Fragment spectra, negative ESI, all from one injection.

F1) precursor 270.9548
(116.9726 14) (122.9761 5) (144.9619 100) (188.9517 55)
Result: Ion C9H6Cl2NaO4-, likely [M-H+HCOONa]- of C8H6Cl2O2; structure open. Another ion of the same compound would help confirm this. RT = 1.0 min Collision energy 77.
Peaks:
  188.9517 C7H3Cl2O2- (C2H3NaO2 lost)
  144.9619 C6H3Cl2-
  116.9726 C2H3ClNaO2-

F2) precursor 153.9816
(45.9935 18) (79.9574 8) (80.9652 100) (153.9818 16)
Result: Likely 2-nitroethanesulfonic acid, O=[N+]([O-])CCS(=O)(=O)O (C2H5NO5S, [M-H]-). Likely class: Organic sulfonic acids and derivatives. RT = 1.0 min Collision energy 77.
Peaks:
  153.9818 precursor
  80.9652 HO3S- (C2H3NO2 lost)
Chance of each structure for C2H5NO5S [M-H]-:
  0.80 2-nitroethanesulfonic acid, O=[N+]([O-])CCS(=O)(=O)O
  0.20 other

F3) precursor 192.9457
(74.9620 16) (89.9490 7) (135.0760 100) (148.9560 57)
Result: Reads as inorganic or metal-containing ion. RT = 1.0 min Collision energy 77.

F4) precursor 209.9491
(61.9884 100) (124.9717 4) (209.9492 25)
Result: Reads as inorganic or metal-containing ion. This scan alone may not settle the call. RT = 1.0 min Collision energy 77.

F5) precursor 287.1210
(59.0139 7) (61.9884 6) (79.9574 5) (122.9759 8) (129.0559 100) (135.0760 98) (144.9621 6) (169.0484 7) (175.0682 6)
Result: Fragments with one fitting formula: 129.0559 C6H9O3-, 59.0139 C2H3O2-. No confident formula. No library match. RT = 1.0 min Collision energy 77.

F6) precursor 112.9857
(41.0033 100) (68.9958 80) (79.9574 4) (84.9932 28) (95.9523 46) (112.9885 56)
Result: Neutral losses: CO2 to 68.9958. Fragments with one fitting formula: 41.0033 C2HO-. No confident formula. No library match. RT = 1.0 min Collision energy 77.

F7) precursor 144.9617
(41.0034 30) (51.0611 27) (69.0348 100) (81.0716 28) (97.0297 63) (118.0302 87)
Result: The ion is C6H3Cl2-. May be an in-source fragment. Much of the strong signal is not assigned to this ion. RT = 1.0 min Collision energy 77.

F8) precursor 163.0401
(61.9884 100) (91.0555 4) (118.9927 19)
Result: The ion is C9H7O3-. Much of the strong signal is not assigned to this ion. RT = 1.0 min Collision energy 77.

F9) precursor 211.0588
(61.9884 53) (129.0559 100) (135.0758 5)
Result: Best ion formula, uncertain: C10H11O5-. RT = 1.0 min Collision energy 77.
Peaks:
  129.0559 C6H9O3- (C4H2O2 lost)

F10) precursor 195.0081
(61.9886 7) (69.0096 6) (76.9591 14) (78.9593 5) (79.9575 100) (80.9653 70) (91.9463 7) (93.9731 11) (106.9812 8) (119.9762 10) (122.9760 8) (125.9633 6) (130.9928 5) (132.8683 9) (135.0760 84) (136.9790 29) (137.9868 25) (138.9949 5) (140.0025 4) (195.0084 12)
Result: Ion C4H7N2O5S-, likely [M-H]- of C4H8N2O5S; structure open. RT = 1.0 min Collision energy 77.
Peaks:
  195.0084 precursor
  140.0025 C2H6NO4S- (C2HNO lost)
  137.9868 C2H4NO4S- (C2H3NO lost)
  130.9928 C3H3N2O2S- (CH2O2 + H2O lost)
  122.9760 C2H3O4S- (C2H4N2O lost)
  119.9762 C2H2NO3S- (C2H5NO2 lost)
  106.9812 C2H3O3S- (C2H4N2O2 lost)
  80.9653 HO3S-
  69.0096 C2HN2O-

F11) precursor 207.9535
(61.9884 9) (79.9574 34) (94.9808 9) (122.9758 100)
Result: Reads as inorganic or metal-containing ion. RT = 1.0 min Collision energy 77.

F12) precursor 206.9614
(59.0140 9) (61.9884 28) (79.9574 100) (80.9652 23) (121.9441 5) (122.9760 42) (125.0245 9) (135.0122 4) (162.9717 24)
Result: Reads as inorganic or metal-containing ion. RT = 1.0 min Collision energy 77.

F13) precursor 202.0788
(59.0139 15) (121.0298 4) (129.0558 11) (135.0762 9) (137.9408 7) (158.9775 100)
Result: No confident formula. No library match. RT = 1.0 min Collision energy 77.

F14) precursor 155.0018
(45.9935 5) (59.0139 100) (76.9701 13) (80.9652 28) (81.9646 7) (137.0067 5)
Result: Best ion formula, uncertain: C3H7O5S-. This spectrum alone may not be enough to confirm it. RT = 1.0 min Collision energy 77.
Peaks:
  80.9652 HO3S- (C3H6O2 lost)
  76.9701 CHO2S- (C2H6O3 lost)
  59.0139 C2H3O2- (CH4O3S lost)

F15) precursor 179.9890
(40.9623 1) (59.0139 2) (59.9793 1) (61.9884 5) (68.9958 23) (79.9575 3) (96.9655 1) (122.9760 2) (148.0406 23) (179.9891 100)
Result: Best ion formula, uncertain: C3F6NO-. This scan alone may not settle the call. RT = 1.0 min Collision energy 77.

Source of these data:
Source: Mus musculus
Instrument: Thermo orbitrap exploris 240
Study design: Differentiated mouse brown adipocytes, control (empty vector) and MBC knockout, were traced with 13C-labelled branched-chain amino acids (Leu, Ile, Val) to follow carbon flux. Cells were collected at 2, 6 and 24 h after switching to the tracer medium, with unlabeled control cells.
Sample: material: differentiated brown adipocytes; time: 24 h; genotype: control (empty vector); treatment: 13C-labelled BCAA (Leu, Ile, Val) tracer; Cell
Dataset: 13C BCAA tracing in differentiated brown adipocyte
